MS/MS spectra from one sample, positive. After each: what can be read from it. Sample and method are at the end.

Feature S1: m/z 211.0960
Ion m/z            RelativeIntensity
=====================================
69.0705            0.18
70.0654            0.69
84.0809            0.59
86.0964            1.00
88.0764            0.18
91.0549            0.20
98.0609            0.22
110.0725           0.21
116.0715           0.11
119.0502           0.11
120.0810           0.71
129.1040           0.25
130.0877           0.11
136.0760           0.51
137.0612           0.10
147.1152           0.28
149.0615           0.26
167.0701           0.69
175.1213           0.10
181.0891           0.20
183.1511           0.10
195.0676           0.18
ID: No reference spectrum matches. Formula: undetermined. Low-mass fragments fit 120.0810 C8H10N+, 116.0715 C5H10NO2+, 91.0549 C7H7+, 88.0764 C4H10NO+, 70.0654 C4H8N+, 69.0705 C5H9+. Eluted at 81 s.

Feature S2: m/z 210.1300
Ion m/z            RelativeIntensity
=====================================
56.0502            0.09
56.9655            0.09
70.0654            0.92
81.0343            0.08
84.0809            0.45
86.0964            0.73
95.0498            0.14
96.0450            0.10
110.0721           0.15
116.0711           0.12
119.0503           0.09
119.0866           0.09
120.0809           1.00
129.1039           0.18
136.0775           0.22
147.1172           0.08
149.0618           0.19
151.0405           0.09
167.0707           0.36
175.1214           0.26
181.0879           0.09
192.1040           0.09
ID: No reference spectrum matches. Ranked ion formulas (unconfirmed): C12H20NS+ (43% of fragment height). Low-mass fragments fit 147.1172 C11H15+, 120.0809 C8H10N+, 86.0964 C5H12N+, 84.0809 C5H10N+, 70.0654 C4H8N+, 56.0502 C3H6N+. Eluted at 84 s.

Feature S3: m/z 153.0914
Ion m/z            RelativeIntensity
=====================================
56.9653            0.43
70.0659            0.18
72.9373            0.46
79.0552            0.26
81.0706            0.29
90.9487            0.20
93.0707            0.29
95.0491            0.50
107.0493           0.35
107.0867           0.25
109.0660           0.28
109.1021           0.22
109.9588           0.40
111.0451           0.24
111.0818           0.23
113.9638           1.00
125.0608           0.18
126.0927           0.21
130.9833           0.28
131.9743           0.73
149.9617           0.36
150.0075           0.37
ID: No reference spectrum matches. Formula: undetermined. Losses from the precursor: C3H6 to 111.0451, CH2O2 to 107.0867, C2H6O to 107.0493, C2H4O2 to 93.0707. Low-mass fragments fit 125.0608 C7H9O2+, 111.0451 C6H7O2+, 109.1021 C8H13+, 109.0660 C7H9O+, 107.0867 C8H11+, 93.0707 C7H9+, 81.0706 C6H9+, 79.0552 C6H7+. Eluted at 89 s.

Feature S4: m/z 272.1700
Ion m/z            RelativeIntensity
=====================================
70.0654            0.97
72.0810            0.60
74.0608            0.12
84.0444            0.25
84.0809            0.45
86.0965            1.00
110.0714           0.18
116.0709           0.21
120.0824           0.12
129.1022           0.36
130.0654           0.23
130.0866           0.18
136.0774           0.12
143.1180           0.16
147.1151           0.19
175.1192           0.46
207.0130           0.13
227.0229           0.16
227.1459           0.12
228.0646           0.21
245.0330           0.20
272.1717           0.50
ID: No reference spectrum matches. Formula: undetermined. Low-mass fragments fit 116.0709 C5H10NO2+, 86.0965 C5H12N+, 84.0809 C5H10N+, 84.0444 C4H6NO+, 74.0608 C3H8NO+, 72.0810 C4H10N+, 70.0654 C4H8N+. Eluted at 98 s.

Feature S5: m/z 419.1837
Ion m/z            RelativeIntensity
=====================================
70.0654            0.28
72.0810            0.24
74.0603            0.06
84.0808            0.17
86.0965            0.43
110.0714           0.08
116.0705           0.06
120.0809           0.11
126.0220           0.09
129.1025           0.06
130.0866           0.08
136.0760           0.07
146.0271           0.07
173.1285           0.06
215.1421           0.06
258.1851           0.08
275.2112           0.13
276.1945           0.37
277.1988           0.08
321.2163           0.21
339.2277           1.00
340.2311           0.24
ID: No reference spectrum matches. Ranked ion formulas (unconfirmed): C18H31N2O7S+ (87% of fragment height). Losses from the precursor: SO3 to 339.2277. Low-mass fragments fit 120.0809 C8H10N+, 116.0705 C5H10NO2+, 86.0965 C5H12N+, 84.0808 C5H10N+, 74.0603 C3H8NO+, 72.0810 C4H10N+, 70.0654 C4H8N+. Eluted at 123 s.

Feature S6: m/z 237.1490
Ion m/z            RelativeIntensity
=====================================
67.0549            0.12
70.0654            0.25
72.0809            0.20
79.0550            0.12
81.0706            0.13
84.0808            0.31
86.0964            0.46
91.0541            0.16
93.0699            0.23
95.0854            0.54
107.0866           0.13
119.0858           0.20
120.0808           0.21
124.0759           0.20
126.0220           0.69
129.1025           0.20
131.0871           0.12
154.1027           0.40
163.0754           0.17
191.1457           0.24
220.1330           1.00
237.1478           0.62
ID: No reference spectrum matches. Formula: undetermined. Low-mass fragments fit 119.0858 C9H11+, 107.0866 C8H11+, 95.0854 C7H11+, 93.0699 C7H9+, 91.0541 C7H7+, 86.0964 C5H12N+, 84.0808 C5H10N+, 81.0706 C6H9+, 79.0550 C6H7+, 72.0809 C4H10N+, 70.0654 C4H8N+, 67.0549 C5H7+. Eluted at 139 s.

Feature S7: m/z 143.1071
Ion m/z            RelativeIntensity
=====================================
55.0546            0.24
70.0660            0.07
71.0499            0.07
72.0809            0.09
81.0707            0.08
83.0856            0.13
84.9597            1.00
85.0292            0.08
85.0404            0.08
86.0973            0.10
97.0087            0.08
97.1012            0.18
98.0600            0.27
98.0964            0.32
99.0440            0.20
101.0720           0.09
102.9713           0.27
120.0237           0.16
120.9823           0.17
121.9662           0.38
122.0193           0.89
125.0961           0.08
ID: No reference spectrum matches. Formula: undetermined. Losses from the precursor: CH2O2 to 97.1012, C2H4O2 to 83.0856. Low-mass fragments fit 101.0720 C4H9N2O+, 98.0964 C6H12N+, 97.1012 C7H13+, 86.0973 C5H12N+, 85.0404 C3H5N2O+, 85.0292 C4H5O2+, 83.0856 C6H11+, 81.0707 C6H9+, 72.0809 C4H10N+, 71.0499 C4H7O+, 70.0660 C4H8N+, 55.0546 C4H7+. Eluted at 145 s.

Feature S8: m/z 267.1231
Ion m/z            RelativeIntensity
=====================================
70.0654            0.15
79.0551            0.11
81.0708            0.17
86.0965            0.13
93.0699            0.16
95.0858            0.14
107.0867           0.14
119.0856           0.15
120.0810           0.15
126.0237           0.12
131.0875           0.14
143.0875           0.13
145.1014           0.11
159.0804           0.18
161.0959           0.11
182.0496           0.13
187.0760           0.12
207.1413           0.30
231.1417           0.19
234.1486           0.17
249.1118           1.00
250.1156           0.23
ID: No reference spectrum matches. Ranked ion formulas (unconfirmed): C15H15N4O+ (57% of fragment height). Losses from the precursor: H2O to 249.1118. Low-mass fragments fit 145.1014 C11H13+, 120.0810 C8H10N+, 119.0856 C9H11+, 107.0867 C8H11+, 95.0858 C7H11+, 93.0699 C7H9+, 86.0965 C5H12N+, 81.0708 C6H9+, 79.0551 C6H7+, 70.0654 C4H8N+. Eluted at 155 s.

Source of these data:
Organism or sample type: Mus musculus
MS platform: Q Exactive
Sample: health: obstructive sleep apnea model; material: feces; method: RPLC positive mode Q Exactive; treatment: intermittent hypoxia and hypercapnia; time: age 15.5 weeks; medium: high-fat diet; genotype: Ldlr knockout
Data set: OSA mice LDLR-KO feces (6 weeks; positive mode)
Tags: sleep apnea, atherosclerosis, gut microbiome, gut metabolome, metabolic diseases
